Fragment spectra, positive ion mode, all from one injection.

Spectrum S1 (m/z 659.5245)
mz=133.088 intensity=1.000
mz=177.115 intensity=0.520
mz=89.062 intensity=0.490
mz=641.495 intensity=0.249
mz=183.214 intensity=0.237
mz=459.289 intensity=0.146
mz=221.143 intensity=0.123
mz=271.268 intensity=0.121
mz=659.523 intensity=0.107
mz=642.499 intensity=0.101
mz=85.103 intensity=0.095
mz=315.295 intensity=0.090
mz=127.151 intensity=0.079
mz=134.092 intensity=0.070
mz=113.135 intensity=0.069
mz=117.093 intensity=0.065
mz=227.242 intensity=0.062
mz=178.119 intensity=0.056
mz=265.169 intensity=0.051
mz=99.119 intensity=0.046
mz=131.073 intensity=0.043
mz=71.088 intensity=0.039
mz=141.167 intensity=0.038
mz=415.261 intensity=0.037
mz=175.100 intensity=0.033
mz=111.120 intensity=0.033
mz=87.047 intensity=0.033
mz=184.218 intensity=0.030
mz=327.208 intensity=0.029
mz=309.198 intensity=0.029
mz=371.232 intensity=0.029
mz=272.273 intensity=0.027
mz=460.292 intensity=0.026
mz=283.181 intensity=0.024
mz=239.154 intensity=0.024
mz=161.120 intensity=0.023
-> Tentative composition C39H72NaO6+. This spectrum alone may not be enough to confirm it. Some main peaks are unassigned, so the spectrum may be mixed. tR 7.6 min.

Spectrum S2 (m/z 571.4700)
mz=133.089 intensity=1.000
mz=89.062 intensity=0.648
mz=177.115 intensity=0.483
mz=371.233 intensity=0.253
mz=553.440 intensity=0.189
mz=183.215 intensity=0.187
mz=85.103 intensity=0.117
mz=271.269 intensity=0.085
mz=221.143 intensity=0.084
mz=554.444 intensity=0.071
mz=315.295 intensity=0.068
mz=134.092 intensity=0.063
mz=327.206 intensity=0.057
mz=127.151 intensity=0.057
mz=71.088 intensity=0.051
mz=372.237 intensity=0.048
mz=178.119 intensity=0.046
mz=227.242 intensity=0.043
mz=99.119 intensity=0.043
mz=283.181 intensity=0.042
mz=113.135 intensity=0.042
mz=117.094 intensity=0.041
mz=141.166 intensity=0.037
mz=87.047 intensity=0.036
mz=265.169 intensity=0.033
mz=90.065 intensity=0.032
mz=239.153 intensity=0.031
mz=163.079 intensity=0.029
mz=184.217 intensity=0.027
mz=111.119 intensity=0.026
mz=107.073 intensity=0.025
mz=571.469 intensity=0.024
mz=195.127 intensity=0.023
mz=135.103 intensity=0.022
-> Fragments with one fitting formula: 85.103 C6H13+, 71.088 C5H11+. No formula scored well. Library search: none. tR 7.6 min.

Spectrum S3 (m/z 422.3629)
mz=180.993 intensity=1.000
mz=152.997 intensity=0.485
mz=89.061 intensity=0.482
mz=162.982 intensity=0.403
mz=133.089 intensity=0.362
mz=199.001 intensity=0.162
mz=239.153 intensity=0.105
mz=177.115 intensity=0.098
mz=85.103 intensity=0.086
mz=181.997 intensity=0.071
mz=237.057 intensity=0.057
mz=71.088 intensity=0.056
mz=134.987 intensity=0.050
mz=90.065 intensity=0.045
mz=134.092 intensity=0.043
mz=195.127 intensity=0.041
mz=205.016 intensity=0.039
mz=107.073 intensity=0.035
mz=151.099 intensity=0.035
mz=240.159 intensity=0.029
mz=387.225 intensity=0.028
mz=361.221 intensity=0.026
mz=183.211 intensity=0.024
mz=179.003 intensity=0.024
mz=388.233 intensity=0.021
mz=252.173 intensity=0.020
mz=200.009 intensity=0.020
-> Fragments with one fitting formula: 89.061 C4H9O2+, 85.103 C6H13+. No formula scored well. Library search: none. tR 7.7 min.

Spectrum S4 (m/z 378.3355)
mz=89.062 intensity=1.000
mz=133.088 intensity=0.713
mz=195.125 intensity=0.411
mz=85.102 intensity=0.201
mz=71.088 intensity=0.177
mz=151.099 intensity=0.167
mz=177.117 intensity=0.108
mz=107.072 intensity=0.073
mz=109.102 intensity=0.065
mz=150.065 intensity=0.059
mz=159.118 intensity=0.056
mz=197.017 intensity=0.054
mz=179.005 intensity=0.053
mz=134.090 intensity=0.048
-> Tentative composition C22H45NNaO2+. Another ion of the same compound would help confirm this. tR 7.7 min.

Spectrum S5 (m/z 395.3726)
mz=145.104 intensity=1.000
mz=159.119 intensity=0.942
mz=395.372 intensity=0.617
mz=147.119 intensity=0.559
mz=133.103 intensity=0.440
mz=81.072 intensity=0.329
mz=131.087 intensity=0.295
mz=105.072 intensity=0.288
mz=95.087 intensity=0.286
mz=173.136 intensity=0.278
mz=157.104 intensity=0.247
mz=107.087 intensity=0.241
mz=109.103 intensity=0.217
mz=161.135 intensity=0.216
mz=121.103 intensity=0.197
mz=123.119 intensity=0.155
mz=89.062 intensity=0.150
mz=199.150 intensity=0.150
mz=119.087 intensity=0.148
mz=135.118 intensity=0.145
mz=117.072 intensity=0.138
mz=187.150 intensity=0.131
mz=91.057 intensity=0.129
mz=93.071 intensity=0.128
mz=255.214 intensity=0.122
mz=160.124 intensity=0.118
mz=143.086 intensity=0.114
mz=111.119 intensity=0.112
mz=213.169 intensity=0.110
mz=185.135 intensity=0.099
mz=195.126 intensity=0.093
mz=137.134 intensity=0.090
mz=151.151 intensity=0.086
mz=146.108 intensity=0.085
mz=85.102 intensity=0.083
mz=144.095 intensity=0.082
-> Tentative composition C29H47+. This scan alone may not settle the call. Some main peaks are unassigned, so the spectrum may be mixed. tR 7.8 min.

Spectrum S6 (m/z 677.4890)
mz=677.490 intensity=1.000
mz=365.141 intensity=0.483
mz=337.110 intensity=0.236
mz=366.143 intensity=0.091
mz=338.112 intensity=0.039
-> Tentative composition C34H70NaO11+. Another ion of the same compound would help confirm this. (p = 0.71). tR 7.8 min.

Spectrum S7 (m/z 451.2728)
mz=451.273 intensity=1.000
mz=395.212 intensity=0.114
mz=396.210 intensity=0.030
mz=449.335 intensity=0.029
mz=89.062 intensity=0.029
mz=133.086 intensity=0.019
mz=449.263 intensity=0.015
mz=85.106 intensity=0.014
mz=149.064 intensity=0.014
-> Tentative composition C23H40NaO7+. Another ion of the same compound would help confirm this. tR 7.9 min.

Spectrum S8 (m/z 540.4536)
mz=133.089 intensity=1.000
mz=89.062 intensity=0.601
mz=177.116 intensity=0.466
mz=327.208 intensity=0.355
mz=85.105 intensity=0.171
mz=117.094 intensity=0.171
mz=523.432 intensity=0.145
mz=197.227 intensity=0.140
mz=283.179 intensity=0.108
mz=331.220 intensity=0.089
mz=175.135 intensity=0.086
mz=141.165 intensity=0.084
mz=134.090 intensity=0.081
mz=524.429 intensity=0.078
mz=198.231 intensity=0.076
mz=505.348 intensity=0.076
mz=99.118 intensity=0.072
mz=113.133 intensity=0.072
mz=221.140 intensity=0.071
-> Tentative composition C28H62NO8+. This scan alone may not settle the call. (p = 0.67). tR 7.9 min.
Peaks: 197.227 C14H29+; 141.165 C10H21+; 113.133 C8H17+; 99.118 C7H15+

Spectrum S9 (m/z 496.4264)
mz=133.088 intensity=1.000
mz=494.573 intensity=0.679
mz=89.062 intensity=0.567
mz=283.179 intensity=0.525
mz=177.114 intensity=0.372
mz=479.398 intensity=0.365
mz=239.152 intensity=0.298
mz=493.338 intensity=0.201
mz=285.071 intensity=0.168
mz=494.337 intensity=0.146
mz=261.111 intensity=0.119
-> Tentative composition C26H58NO7+. This scan alone may not settle the call. (p = 0.88). tR 7.9 min.
Peaks: 479.398 C26H55O7+ (NH3 lost); 283.179 C12H27O7+

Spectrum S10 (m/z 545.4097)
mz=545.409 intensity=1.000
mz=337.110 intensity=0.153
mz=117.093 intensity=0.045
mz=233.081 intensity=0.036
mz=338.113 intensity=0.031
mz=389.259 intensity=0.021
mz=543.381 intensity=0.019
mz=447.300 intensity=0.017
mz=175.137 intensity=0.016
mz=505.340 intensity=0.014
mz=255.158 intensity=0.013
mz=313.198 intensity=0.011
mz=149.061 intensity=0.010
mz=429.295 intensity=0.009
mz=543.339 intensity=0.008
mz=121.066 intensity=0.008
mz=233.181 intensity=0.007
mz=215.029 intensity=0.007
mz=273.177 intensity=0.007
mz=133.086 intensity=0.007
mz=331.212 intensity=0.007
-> Tentative composition C28H58NaO8+. Another ion of the same compound would help confirm this. tR 7.9 min.

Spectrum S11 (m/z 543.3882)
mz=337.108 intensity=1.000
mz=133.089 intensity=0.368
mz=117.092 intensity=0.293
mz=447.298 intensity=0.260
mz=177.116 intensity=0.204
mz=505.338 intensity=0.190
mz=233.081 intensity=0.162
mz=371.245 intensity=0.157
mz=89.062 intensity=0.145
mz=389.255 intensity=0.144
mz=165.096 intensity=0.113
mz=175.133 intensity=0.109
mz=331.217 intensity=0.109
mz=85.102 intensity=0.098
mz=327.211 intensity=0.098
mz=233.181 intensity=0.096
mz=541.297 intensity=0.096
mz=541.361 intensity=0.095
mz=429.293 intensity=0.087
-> Fragments with one fitting formula: 89.062 C4H9O2+, 85.102 C6H13+. No formula scored well. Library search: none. tR 8.0 min.

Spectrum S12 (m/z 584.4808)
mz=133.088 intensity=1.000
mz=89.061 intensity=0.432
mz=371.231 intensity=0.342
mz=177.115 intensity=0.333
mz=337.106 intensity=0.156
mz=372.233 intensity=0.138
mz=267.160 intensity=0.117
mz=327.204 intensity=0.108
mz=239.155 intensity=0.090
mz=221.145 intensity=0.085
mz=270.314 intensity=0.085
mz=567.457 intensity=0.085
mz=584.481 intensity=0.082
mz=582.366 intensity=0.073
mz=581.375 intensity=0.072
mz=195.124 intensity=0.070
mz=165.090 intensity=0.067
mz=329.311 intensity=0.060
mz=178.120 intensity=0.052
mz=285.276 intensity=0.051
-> Tentative composition C30H66NO9+. This scan alone may not settle the call. (p = 0.65). tR 8.0 min.
Peaks: 371.231 C16H35O9+; 327.204 C14H31O8+; 285.276 C18H37O2+; 270.314 C18H40N+; 267.160 C15H23O4+; 195.124 C8H19O5+; 165.090 C10H13O2+; 89.061 C4H9O2+

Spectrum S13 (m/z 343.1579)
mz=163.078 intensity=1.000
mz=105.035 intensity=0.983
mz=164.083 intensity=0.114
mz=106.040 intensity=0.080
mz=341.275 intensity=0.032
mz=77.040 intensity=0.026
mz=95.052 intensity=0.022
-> [M+H]+ of C20H22O5; best candidate, uncertain: Di(propylene glycol) dibenzoate, CC(COCC(C)OC(=O)c1ccccc1)OC(=O)c1ccccc1. tR 8.0 min.

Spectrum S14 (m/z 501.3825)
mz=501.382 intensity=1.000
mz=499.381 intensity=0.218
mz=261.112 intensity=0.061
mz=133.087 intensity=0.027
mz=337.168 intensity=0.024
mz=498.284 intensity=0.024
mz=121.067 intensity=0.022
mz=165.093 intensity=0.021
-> Tentative composition C26H54NaO7+. Another ion of the same compound would help confirm this. tR 8.1 min.

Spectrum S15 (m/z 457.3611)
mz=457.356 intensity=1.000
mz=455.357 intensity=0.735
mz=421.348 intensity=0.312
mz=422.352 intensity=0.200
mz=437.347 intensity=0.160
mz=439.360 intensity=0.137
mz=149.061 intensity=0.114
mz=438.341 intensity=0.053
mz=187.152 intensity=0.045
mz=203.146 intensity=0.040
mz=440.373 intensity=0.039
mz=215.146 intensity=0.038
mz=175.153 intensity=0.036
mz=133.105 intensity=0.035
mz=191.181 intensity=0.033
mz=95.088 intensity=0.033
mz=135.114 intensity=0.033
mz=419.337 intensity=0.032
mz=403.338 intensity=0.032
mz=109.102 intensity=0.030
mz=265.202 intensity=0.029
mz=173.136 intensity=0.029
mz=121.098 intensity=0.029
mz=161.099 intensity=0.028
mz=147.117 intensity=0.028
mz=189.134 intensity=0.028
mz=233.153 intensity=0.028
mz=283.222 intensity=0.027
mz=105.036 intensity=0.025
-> Tentative composition C30H47O3+. The selected precursor is its M+2 isotope peak. (p = 0.71). tR 8.1 min.

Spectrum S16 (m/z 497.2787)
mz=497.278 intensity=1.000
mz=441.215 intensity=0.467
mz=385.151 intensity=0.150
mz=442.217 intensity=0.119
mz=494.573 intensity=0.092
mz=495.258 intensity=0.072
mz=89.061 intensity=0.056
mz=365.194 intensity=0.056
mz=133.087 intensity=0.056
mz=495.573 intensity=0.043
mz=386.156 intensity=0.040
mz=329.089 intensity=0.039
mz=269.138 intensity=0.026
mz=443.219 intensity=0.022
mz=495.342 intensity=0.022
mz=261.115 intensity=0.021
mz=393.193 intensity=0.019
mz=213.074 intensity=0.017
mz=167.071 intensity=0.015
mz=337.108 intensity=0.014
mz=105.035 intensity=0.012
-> [M+Na]+ of C28H43O4P; best candidate, uncertain: bis(2,4-ditert-butylphenyl) hydrogen phosphate, CC(C)(C)c1ccc(OP(=O)(O)Oc2ccc(C(C)(C)C)cc2C(C)(C)C)c(C(C)(C)C)c1. Class: Organic phosphoric acids and derivatives. Another ion of the same compound would help confirm this. (p = 0.54). tR 8.1 min.
Peaks: 497.278 C28H43NaO4P+ (precursor); 441.215 C24H35NaO4P+ (C4H8 lost); 385.151 C20H27NaO4P+; 329.089 C16H19NaO4P+

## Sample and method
Sample origin: Homo sapiens
Acquired on: maXis
Preparation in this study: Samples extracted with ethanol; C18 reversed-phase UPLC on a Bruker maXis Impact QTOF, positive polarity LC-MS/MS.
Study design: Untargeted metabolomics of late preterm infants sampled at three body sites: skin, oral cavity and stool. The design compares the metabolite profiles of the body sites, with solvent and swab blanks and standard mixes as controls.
Sample metadata: clinical group: healthy late preterm infant; material: oral cavity swab; method: C18 RP-UPLC maXis Impact positive mode
